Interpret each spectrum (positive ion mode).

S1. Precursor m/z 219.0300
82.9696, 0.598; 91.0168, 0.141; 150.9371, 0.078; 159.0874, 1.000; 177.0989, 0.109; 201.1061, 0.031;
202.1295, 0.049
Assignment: Reads as inorganic or metal-containing ion. This scan alone may not settle the call. (p = 0.78). It comes off at 1.8 min.

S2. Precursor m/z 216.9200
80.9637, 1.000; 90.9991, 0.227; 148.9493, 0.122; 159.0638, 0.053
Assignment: Reads as inorganic or metal-containing ion. (p = 0.80). It comes off at 1.8 min.

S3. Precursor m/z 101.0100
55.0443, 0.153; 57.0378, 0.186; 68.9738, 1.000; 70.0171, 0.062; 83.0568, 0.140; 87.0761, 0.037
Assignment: Reads as inorganic or metal-containing ion. This scan alone may not settle the call. (p = 0.78). It comes off at 1.6 min.

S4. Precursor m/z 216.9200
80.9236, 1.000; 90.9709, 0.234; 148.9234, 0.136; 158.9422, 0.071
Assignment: Reads as inorganic or metal-containing ion. (p = 0.65). It comes off at 1.7 min.

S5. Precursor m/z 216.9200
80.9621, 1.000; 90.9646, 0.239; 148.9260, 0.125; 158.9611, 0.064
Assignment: Reads as inorganic or metal-containing ion. This scan alone may not settle the call. (p = 0.78). It comes off at 1.7 min.

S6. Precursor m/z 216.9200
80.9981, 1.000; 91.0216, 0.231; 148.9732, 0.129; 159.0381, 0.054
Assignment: Reads as inorganic or metal-containing ion. This scan alone may not settle the call. (p = 0.78). It comes off at 1.8 min.

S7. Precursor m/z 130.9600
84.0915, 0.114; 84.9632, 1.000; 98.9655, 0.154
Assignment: Reads as inorganic or metal-containing ion. (p = 0.80). It comes off at 1.6 min.

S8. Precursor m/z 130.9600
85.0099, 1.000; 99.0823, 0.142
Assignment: Reads as inorganic or metal-containing ion. This scan alone may not settle the call. (p = 0.78). It comes off at 1.7 min.

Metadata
Organism or sample type: Homo sapiens
Mass spectrometer: LTQ Orbitrap Velos (Thermo Scientific)
Material: maternal plasma
Dataset: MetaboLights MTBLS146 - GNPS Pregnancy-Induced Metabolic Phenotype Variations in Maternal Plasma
